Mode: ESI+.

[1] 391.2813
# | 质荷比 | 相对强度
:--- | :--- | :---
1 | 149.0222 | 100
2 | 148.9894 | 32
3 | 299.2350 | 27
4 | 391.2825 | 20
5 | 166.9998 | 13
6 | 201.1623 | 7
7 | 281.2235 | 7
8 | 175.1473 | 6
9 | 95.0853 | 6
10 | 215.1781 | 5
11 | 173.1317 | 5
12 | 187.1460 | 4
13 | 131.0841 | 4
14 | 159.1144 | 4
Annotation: C24H39O4+; most likely C24H38O4 as [M+H]+. No structure assigned. (p = 0.79). RT = 20.7 min.
Peak formulas, by exact mass: 391.2825 C24H39O4+ (precursor); 299.2350 C21H31O+ (loss of C3H8O3); 281.2235 C21H29+ (loss of C3H10O4); 215.1781 C16H23+ (loss of C8H16O4); 201.1623 C15H21+ (loss of C9H18O4); 187.1460 C14H19+; 175.1473 C13H19+; 173.1317 C13H17+; 149.0222 C8H5O3+; 131.0841 C10H11+; 95.0853 C7H11+

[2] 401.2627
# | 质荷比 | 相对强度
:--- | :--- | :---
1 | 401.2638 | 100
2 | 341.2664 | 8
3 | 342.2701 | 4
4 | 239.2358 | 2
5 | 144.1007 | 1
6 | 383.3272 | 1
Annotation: A weak lead: MG 20:4, C23H38O4, [M+Na]+. Another ion of the same compound would help confirm this. (p = 0.80). RT = 20.8 min.
Peak formulas, by exact mass: 401.2638 C23H38NaO4+ (precursor); 341.2664 C20H37O4+ (loss of C3HNa); 239.2358 C16H31O+ (loss of C7H7NaO3)

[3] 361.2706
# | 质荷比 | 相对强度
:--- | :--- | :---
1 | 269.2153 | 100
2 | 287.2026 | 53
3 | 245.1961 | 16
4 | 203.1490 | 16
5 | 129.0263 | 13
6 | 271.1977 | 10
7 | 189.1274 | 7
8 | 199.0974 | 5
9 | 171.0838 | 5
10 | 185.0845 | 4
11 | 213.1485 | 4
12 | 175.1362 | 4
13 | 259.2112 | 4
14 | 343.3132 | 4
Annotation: Tentative composition C23H37O3+. Much of the strong signal is not assigned to this ion. RT = 20.8 min

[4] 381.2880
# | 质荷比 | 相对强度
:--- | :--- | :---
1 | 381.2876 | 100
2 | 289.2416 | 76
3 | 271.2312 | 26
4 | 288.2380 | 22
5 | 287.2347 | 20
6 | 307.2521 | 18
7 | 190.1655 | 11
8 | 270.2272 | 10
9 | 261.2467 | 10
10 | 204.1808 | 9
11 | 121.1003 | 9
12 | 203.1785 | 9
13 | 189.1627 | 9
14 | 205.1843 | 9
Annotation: Fragments with one fitting formula: 121.1003 C9H13+. RT = 20.9 min

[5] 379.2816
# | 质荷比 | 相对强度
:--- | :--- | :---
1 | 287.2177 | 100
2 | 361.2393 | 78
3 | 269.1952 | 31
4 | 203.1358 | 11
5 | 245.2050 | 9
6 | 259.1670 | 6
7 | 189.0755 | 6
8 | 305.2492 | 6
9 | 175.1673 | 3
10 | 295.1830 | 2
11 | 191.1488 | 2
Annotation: The ion is C23H39O4+. This scan alone may not settle the call. Much of the strong signal is not assigned to this ion. RT = 21.0 min

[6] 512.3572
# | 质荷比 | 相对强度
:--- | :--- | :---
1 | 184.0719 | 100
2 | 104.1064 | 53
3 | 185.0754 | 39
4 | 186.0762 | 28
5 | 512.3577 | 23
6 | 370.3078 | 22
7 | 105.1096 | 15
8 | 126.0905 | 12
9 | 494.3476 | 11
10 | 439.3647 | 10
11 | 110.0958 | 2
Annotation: Losses from the precursor: H2O to 494.3476. Fragments with one fitting formula: 126.0905 C7H12NO+, 104.1064 C5H14NO+. RT = 21.2 min

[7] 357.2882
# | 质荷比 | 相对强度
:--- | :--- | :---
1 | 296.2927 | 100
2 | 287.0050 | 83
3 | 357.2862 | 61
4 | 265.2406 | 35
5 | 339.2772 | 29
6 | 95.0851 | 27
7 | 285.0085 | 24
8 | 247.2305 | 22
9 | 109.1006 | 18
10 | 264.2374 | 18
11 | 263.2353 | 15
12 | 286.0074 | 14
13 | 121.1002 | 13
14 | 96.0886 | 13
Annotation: Fragments with one fitting formula: 121.1002 C9H13+, 109.1006 C8H13+, 95.0851 C7H11+. RT = 21.3 min

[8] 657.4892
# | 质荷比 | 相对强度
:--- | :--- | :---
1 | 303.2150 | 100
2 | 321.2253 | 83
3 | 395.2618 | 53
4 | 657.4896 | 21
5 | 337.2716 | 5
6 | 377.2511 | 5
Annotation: Tentative formulas, best first: C37H69O9+ (100% of fragment height); C38H65N4O5+ (100% of fragment height). Top candidate: [M+H]+ of C37H68O9. If C37H69O9+: main product ions: 395.2618 C19H39O8+, 377.2511 C19H37O7+, 337.2716 C21H37O3+, 321.2253 C16H33O6+, 303.2150 C16H31O5+. RT = 21.5 min

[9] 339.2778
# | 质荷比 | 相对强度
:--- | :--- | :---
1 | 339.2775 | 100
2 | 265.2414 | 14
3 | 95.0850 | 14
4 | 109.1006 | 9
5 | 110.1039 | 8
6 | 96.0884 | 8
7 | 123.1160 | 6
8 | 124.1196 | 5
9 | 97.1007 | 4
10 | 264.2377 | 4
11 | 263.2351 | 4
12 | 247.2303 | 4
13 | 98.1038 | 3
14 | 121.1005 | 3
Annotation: Fragments with one fitting formula: 123.1160 C9H15+, 121.1005 C9H13+, 109.1006 C8H13+, 97.1007 C7H13+, 95.0850 C7H11+. RT = 21.5 min

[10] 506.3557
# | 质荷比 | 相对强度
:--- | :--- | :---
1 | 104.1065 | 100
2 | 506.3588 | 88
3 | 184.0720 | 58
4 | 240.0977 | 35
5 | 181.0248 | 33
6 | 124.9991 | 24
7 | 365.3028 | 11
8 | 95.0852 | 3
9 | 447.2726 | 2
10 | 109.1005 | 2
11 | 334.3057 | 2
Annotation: C26H53NO6P+; most likely C26H52NO6P as [M+H]+. No structure assigned. Likely class: Glycerophospholipids. (p = 0.98). RT = 21.5 min.
Peak formulas, by exact mass: 506.3588 C26H53NO6P+ (precursor); 365.3028 C23H41O3+ (loss of C3H12NO3P); 240.0977 C8H19NO5P+; 184.0720 C5H15NO4P+; 181.0248 C5H10O5P+; 124.9991 C2H6O4P+; 104.1065 C5H14NO+

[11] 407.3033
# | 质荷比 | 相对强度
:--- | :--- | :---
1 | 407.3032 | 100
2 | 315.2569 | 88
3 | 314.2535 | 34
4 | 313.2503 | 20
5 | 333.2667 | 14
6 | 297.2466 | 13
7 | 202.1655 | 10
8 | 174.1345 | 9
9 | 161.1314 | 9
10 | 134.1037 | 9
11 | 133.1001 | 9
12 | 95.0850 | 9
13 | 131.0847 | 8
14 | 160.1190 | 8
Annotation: Fragments with one fitting formula: 161.1314 C12H17+, 133.1001 C10H13+, 131.0847 C10H11+, 95.0850 C7H11+. RT = 21.7 min

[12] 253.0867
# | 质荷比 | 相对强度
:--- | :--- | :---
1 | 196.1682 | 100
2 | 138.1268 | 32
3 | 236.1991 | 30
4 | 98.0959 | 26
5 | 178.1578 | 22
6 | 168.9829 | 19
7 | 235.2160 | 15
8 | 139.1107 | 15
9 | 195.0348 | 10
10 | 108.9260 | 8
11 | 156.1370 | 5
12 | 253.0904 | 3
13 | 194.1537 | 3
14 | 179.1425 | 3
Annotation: Unassigned. RT = 21.8 min

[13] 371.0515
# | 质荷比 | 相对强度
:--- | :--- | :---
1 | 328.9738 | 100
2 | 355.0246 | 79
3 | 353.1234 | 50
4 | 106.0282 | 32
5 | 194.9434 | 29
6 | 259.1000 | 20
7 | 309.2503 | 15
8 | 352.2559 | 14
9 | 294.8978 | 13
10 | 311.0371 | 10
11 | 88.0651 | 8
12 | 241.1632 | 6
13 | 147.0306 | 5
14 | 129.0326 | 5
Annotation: Likely metal adduct ion. This scan alone may not settle the call. (p = 0.76). RT = 21.9 min

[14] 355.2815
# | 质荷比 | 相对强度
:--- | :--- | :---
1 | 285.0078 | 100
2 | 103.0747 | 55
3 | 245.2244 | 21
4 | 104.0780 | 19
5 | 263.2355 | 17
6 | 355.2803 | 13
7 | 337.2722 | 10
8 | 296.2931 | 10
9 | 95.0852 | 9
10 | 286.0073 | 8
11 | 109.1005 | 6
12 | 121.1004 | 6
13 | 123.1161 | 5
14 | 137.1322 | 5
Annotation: Tentative composition C21H39O4+. RT = 22.3 min

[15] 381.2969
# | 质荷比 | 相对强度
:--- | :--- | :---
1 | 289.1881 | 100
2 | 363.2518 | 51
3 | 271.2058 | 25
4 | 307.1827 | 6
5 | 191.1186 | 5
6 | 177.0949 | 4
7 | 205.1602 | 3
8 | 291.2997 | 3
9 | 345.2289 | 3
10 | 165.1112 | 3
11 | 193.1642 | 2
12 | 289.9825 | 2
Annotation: The ion is C23H41O4+. This scan alone may not settle the call. Much of the strong signal is not assigned to this ion. RT = 22.7 min

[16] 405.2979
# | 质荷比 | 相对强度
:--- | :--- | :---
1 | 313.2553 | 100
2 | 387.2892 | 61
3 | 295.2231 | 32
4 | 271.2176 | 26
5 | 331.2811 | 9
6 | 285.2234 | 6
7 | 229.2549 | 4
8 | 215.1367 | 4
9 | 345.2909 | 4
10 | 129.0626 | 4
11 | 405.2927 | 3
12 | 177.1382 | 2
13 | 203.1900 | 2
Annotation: The ion is C25H41O4+. This scan alone may not settle the call. RT = 22.9 min

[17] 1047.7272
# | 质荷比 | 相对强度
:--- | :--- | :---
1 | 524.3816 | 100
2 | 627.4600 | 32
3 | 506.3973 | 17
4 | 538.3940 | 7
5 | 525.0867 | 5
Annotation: The ion is C52H109N2O14P2+. This scan alone may not settle the call. Much of the strong signal is not assigned to this ion. RT = 23.2 min

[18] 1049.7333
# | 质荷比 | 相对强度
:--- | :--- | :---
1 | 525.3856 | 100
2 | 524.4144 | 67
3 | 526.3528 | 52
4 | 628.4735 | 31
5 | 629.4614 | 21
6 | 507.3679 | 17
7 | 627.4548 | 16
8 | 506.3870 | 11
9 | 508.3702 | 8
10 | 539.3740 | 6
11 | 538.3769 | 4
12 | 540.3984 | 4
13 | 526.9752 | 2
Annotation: The ion is C52H109N2O14P2+. What was isolated is the M+2 isotope of that ion. RT = 23.3 min

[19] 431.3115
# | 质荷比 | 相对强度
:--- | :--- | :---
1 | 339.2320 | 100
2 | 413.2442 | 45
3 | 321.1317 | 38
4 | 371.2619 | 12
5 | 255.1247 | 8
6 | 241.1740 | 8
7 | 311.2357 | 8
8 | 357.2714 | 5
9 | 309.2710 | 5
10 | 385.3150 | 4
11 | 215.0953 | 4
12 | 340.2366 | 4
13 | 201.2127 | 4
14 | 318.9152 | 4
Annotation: Tentative composition C27H43O4+. Much of the strong signal is not assigned to this ion. RT = 23.4 min

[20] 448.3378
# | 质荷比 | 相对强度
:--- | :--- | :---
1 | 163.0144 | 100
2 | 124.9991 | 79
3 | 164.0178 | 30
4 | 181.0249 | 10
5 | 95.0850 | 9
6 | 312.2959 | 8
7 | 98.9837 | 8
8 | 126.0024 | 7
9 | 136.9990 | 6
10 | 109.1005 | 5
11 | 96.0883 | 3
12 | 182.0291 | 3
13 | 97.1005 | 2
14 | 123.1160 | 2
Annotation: Tentative composition C27H46NO4+. This scan alone may not settle the call. Much of the strong signal is not assigned to this ion. RT = 23.5 min

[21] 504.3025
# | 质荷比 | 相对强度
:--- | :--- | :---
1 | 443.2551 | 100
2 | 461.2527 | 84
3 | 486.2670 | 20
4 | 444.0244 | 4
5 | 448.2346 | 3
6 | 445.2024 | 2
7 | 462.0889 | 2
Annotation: Tentative composition C23H48NNaO7P+. RT = 23.8 min

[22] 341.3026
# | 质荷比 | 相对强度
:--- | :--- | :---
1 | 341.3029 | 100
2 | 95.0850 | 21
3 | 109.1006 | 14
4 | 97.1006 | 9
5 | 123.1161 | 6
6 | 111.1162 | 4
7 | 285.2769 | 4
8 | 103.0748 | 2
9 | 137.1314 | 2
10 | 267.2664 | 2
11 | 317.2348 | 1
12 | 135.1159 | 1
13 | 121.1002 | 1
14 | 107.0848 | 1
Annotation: Probably MG 18:0, C21H42O4, as [M+H-H2O]+. (p = 0.82). RT = 23.8 min.
Peak formulas, by exact mass: 341.3029 C21H41O3+ (precursor); 285.2769 C18H37O2+ (loss of C3H4O); 267.2664 C18H35O+ (loss of C3H6O2); 137.1314 C10H17+; 135.1159 C10H15+; 123.1161 C9H15+; 121.1002 C9H13+; 111.1162 C8H15+; 109.1006 C8H13+; 107.0848 C8H11+; 103.0748 C5H11O2+; 97.1006 C7H13+; 95.0850 C7H11+

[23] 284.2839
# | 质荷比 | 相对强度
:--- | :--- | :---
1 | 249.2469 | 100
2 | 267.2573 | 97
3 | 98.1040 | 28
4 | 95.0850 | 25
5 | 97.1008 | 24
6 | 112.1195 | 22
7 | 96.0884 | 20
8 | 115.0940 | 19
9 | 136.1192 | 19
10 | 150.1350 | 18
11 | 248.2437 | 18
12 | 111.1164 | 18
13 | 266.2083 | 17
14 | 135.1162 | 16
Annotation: Losses from the precursor: NH3 to 267.2573, H2O + NH3 to 249.2469. RT = 24.1 min

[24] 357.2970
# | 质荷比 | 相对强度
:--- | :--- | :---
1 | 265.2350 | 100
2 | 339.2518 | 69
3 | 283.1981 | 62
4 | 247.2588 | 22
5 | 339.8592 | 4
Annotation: The ion is C21H41O4+. This scan alone may not settle the call. Much of the strong signal is not assigned to this ion. RT = 24.2 min

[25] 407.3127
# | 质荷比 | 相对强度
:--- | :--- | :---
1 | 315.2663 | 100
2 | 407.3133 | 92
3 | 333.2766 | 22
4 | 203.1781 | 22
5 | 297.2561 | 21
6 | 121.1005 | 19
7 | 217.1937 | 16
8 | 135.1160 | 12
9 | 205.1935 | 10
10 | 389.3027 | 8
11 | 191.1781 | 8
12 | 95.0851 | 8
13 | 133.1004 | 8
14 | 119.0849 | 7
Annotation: C25H43O4+; most likely C25H42O4 as [M+H]+. No structure assigned. (p = 0.98). RT = 24.3 min.
Peak formulas, by exact mass: 407.3133 C25H43O4+ (precursor); 389.3027 C25H41O3+ (loss of H2O); 333.2766 C22H37O2+ (loss of C3H6O2); 315.2663 C22H35O+ (loss of C3H8O3); 297.2561 C22H33+ (loss of C3H10O4); 217.1937 C16H25+ (loss of C9H18O4); 205.1935 C15H25+; 203.1781 C15H23+; 191.1781 C14H23+; 135.1160 C10H15+; 133.1004 C10H13+; 121.1005 C9H13+; 119.0849 C9H11+; 95.0851 C7H11+

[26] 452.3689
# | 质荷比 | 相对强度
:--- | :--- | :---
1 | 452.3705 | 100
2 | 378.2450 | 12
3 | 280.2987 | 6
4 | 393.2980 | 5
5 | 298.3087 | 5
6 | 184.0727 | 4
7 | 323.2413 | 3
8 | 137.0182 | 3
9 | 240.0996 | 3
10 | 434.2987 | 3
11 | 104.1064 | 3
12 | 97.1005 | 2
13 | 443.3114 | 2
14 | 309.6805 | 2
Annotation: Losses from the precursor: C3H9N to 393.2980. Fragments with one fitting formula: 104.1064 C5H14NO+, 97.1005 C7H13+. RT = 24.3 min

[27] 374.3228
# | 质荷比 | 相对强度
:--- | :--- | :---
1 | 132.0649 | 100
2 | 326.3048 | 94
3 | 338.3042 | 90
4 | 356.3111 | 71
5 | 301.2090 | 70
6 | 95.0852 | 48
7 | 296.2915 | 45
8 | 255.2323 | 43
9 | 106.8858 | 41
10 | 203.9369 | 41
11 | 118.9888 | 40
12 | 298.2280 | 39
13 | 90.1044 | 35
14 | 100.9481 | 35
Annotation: The ion is C21H44NO4+. RT = 24.3 min

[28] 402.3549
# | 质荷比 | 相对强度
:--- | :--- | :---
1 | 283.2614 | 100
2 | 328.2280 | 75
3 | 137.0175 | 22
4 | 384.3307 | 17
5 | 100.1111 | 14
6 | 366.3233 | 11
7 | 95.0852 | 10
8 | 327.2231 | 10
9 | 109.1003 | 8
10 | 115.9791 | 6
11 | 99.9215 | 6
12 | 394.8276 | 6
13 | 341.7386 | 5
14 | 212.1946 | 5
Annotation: Fragments with one fitting formula: 109.1003 C8H13+, 100.1111 C6H14N+, 95.0852 C7H11+. RT = 24.4 min

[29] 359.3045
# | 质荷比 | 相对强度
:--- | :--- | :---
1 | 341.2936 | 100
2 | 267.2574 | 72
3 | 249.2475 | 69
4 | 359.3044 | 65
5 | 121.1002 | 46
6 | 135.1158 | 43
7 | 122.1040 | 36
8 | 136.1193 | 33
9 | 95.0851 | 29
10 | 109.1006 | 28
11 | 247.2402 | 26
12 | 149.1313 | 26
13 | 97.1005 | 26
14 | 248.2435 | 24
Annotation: Fragments with one fitting formula: 149.1313 C11H17+, 135.1158 C10H15+, 121.1002 C9H13+, 109.1006 C8H13+, 97.1005 C7H13+, 95.0851 C7H11+. RT = 24.5 min

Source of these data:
Source: Mus musculus
Strain: C57BL/6J
Material: lung
Method: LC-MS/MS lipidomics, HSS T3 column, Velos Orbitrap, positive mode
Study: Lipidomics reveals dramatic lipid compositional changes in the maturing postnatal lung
